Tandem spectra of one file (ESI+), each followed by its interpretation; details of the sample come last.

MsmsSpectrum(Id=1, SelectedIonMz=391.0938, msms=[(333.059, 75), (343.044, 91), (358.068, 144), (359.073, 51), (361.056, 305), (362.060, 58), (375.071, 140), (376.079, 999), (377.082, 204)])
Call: Reads as metal adduct ion. tR 10.1 min.

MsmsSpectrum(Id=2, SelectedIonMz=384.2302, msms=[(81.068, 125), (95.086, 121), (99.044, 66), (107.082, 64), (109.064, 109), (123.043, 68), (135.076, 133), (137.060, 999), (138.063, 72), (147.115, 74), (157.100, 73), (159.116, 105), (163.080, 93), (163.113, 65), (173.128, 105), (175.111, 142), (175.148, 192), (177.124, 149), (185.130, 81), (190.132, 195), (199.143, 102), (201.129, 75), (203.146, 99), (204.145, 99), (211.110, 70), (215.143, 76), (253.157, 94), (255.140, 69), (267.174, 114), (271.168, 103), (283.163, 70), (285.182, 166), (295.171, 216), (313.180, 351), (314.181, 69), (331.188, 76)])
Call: Reads as metal adduct ion. tR 9.1 min.

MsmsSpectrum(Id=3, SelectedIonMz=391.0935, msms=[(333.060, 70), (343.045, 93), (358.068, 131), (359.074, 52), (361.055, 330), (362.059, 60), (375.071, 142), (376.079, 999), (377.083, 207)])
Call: Reads as metal adduct ion. tR 10.1 min.

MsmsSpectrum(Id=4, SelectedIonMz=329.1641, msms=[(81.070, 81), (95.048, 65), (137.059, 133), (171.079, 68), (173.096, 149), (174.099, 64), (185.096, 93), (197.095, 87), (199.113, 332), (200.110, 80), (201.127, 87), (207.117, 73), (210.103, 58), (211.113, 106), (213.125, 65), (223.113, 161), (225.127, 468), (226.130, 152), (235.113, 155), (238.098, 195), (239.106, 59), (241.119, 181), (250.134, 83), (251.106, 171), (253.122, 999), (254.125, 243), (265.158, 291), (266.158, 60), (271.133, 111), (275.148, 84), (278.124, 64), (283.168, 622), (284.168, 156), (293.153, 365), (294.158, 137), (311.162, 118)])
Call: Probably not a sample metabolite as such: calcium adduct ion, CaC15H29O5+. tR 8.9 min.

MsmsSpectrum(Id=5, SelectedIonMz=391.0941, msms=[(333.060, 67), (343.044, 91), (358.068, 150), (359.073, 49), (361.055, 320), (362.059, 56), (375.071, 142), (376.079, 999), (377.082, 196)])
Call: Reads as metal adduct ion. tR 10.1 min.

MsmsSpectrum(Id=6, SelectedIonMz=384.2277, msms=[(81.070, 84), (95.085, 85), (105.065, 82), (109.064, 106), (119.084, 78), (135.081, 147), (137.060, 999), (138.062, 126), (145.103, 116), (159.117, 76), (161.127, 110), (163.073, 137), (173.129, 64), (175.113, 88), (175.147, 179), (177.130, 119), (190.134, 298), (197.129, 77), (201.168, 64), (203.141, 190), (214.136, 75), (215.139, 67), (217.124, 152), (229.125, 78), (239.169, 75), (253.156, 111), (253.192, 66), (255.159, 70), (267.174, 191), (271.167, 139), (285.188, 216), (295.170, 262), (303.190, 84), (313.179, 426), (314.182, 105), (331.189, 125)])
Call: Reads as metal adduct ion. tR 9.1 min.

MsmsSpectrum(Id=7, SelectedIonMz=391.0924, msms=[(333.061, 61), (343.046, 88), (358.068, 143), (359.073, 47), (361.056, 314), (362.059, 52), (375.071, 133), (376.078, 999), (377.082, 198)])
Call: Reads as metal adduct ion. tR 10.1 min.

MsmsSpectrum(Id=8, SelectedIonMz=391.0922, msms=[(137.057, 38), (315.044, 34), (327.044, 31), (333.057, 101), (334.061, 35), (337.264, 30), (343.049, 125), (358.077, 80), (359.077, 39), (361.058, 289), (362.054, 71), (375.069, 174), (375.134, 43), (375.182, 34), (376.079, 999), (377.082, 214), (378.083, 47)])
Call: Reads as metal adduct ion. tR 10.0 min.

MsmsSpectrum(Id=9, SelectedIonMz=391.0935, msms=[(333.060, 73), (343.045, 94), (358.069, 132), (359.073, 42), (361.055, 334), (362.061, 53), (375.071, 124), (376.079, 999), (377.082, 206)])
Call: Reads as metal adduct ion. tR 10.1 min.

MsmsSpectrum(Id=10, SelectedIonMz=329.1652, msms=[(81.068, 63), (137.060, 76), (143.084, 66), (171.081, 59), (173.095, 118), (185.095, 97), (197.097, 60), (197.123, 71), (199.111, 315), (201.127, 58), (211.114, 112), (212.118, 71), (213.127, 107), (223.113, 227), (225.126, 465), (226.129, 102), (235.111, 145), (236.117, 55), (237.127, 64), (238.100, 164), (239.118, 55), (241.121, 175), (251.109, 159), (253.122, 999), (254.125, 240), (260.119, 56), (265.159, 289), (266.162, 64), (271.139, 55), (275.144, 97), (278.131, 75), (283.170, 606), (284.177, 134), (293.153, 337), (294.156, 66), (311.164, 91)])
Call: Probably not a sample metabolite as such: calcium adduct ion, CaC15H29O5+. tR 8.9 min.

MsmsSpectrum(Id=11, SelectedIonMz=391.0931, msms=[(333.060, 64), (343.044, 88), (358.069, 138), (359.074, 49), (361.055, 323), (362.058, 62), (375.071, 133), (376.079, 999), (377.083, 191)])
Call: Reads as metal adduct ion. tR 10.1 min.

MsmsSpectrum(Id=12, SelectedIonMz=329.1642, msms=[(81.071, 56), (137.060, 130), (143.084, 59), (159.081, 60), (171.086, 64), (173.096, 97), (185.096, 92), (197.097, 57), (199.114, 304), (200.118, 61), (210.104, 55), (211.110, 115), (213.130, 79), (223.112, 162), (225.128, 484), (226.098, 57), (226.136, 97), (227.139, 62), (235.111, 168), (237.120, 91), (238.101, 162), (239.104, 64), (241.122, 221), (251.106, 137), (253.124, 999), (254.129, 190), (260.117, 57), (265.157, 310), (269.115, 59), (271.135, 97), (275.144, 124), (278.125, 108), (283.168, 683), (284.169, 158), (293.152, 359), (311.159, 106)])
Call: Probably not a sample metabolite as such: calcium adduct ion, CaC15H29O5+. tR 8.9 min.

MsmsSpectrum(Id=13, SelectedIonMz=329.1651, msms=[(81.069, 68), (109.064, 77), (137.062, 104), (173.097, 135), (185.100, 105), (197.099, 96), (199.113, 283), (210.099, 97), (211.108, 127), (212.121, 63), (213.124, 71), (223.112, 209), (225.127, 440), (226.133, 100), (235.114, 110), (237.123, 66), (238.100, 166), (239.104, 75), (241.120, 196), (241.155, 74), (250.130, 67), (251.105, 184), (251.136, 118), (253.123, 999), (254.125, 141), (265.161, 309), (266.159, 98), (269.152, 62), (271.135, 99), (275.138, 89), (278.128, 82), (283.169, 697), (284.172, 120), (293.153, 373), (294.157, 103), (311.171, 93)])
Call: Probably not a sample metabolite as such: calcium adduct ion, CaC15H29O5+. tR 8.9 min.

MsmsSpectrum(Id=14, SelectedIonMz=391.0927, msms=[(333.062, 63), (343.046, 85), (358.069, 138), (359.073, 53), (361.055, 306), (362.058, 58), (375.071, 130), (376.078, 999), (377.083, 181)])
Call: Reads as metal adduct ion. tR 10.1 min.

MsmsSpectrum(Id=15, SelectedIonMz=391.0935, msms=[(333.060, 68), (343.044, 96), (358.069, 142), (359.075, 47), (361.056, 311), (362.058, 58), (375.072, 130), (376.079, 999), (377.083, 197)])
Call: Reads as metal adduct ion. tR 10.1 min.

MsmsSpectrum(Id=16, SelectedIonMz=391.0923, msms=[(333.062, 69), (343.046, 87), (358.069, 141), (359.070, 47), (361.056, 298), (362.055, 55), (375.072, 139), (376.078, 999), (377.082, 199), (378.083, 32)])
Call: Reads as metal adduct ion. tR 10.1 min.

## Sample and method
Species: Eremophila clarkei
Instrument: micrOTOF-Q II
This injection: setting: eremean; phylogenetic clade: h12; material: leaf extract
Title: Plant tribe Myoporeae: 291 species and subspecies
